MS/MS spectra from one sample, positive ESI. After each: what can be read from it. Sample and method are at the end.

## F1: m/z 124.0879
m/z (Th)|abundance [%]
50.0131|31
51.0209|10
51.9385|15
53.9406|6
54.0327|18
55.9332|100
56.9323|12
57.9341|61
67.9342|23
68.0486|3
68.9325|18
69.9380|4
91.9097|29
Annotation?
Reads as inorganic or metal-containing ion. Retention 49 s.

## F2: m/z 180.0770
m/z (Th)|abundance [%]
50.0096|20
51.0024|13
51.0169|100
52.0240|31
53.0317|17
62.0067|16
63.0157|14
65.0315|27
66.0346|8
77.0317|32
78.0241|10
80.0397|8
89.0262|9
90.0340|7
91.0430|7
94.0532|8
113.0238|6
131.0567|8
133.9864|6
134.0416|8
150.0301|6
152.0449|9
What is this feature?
By mass alone: 113.0238 C5H5O3+, 90.0340 C6H4N+. Retention 80 s.

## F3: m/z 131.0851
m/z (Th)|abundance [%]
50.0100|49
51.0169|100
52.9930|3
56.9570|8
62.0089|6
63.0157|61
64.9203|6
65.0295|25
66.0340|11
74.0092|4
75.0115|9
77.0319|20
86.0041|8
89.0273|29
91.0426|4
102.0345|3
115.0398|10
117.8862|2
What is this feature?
Best ion formula, uncertain: C10H11+. This scan alone may not settle the call. Some main peaks are unassigned, so the spectrum may be mixed. Retention 80 s.

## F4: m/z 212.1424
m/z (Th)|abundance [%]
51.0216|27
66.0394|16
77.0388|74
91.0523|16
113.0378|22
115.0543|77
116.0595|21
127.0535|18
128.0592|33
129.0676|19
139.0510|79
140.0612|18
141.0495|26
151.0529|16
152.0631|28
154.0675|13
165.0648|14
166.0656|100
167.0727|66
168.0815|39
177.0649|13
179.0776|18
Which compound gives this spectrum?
Ion C15H18N+, likely [M+H]+ of C15H17N; structure open. Retention 83 s.

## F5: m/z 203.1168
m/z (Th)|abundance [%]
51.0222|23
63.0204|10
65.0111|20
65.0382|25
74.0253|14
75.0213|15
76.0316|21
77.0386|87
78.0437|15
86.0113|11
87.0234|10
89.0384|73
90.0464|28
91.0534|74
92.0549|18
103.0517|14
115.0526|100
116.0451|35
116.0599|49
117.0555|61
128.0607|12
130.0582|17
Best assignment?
Ion C12H15N2O+, likely [M+H]+ of C12H14N2O; structure open. Retention 87 s.
Annotated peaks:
- 115.0526 C9H7+
- 91.0534 C7H7+
- 89.0384 C7H5+
- 77.0386 C6H5+
- 65.0382 C5H5+
- 51.0222 C4H3+

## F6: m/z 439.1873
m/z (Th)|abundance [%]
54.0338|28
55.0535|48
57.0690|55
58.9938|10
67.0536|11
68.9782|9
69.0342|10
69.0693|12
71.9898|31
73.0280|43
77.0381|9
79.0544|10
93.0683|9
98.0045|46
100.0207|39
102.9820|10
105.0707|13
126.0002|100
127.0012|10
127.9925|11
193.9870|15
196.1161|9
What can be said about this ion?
By mass alone: 79.0544 C6H7+, 73.0280 C3H5O2+, 69.0693 C5H9+, 57.0690 C4H9+, 55.0535 C4H7+, 54.0338 C3H4N+. Retention 88 s.

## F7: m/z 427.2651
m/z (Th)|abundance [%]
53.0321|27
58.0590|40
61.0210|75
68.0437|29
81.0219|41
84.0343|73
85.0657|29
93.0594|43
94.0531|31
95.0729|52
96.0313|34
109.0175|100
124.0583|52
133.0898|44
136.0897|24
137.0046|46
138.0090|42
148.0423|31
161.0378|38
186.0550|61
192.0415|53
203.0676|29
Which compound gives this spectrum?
By mass alone: 85.0657 C5H9O+. Retention 89 s.

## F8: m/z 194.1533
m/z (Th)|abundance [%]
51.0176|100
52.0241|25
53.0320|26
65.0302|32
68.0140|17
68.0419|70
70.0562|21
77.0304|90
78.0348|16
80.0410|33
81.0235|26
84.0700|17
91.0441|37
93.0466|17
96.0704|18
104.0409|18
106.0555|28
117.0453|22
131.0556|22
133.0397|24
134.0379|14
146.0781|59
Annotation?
By mass alone: 68.0140 C3H2NO+. Retention 94 s.

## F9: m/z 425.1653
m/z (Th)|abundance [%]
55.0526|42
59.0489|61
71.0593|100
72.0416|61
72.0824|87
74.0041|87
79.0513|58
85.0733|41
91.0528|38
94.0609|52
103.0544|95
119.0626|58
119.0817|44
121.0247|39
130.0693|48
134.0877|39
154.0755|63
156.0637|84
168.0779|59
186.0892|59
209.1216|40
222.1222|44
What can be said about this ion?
By mass alone: 103.0544 C8H7+, 71.0593 C3H7N2+, 59.0489 C3H7O+, 55.0526 C4H7+. Retention 97 s.

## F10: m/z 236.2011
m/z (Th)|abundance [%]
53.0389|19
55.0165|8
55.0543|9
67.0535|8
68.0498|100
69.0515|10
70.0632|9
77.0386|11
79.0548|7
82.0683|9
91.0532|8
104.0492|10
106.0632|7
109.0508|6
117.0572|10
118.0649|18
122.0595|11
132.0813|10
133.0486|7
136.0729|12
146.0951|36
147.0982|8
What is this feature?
By mass alone: 79.0548 C6H7+, 77.0386 C6H5+, 68.0498 C4H6N+, 55.0543 C4H7+, 55.0165 C3H3O+, 53.0389 C4H5+. Ranked ion formulas (unconfirmed): C15H26NO+, score 0.42. Retention 126 s.

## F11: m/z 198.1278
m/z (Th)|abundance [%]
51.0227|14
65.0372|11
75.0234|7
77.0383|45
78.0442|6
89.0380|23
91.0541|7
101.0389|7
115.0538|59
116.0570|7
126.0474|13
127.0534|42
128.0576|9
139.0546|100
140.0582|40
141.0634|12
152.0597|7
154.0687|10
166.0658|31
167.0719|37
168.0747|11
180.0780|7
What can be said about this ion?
Best ion formula, uncertain: C14H16N+. Retention 128 s.
Annotated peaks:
- 139.0546 C11H7+
- 127.0534 C10H7+
- 115.0538 C9H7+
- 101.0389 C8H5+
- 91.0541 C7H7+
- 89.0380 C7H5+
- 77.0383 C6H5+
- 65.0372 C5H5+
- 51.0227 C4H3+

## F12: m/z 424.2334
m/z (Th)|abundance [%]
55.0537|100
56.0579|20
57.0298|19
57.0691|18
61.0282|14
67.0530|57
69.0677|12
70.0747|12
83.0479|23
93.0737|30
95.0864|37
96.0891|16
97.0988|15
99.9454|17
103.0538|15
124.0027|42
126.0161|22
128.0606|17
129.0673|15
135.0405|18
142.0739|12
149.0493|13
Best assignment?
By mass alone: 95.0864 C7H11+, 61.0282 C2H5O2+, 57.0691 C4H9+, 55.0537 C4H7+. Retention 133 s.

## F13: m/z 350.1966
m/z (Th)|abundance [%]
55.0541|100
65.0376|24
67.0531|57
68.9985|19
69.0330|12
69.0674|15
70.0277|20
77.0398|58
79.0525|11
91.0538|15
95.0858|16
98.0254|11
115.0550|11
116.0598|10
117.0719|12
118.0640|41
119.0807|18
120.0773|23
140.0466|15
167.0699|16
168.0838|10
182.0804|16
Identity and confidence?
By mass alone: 95.0858 C7H11+, 70.0277 C3H4NO+, 55.0541 C4H7+. Retention 152 s.

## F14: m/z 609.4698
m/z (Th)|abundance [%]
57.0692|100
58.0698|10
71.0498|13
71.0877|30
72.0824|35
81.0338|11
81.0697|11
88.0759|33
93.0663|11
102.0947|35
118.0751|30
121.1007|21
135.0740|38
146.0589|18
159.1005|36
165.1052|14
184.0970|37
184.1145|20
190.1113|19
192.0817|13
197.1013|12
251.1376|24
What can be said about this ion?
By mass alone: 88.0759 C4H10NO+, 81.0697 C6H9+, 57.0692 C4H9+. Retention 160 s.

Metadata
Sample origin: Antarctic bacteria
Mass spectrometer: Agilent QTOF
Medium: CGA
Data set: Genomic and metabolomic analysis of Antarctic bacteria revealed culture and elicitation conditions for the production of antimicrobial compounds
Tags: Metabolome, Antarctic, Bacteria
